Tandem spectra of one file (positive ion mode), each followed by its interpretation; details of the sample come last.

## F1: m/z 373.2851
1. 356.2801(9)
2. 355.1851(23)
3. 341.3217(3)
4. 337.2466(4)
5. 327.2345(3)
6. 317.2363(100) <C20H31NO2+•>
7. 315.1775(5)
8. 313.0837(8)
9. 305.3441(10)
10. 283.2819(4)
11. 271.3044(3)
-> Tentative composition C23H37N2O2+. Confidence 0.79. RT 227 s.

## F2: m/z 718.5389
1. 701.5464(4)
2. 700.4547(4)
3. 184.0243(100) <C7H6NO5+>
-> Tentative composition C39H77NO8P+. Class: Glycerophospholipids. Confidence 0.70. RT 1061 s.

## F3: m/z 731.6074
1. 731.5967(60)
2. 713.5969(11) <C41H82N2O5P+>
3. 184.0514(100) <C12H8O2+•>
-> Tentative composition C41H84N2O6P+. Confidence 0.89. RT 1208 s.

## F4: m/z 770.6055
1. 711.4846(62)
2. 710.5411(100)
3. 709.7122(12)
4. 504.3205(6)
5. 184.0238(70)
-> Tentative composition C44H85NO7P+. Much of the strong signal is not assigned to this ion. RT 1284 s.

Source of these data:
Species: Homo sapiens
MS platform: LTQ Velos ETD
Material: cerebrospinal fluid
Clinical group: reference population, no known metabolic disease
Method: LC-MS/MS lipidomics, positive mode
Project: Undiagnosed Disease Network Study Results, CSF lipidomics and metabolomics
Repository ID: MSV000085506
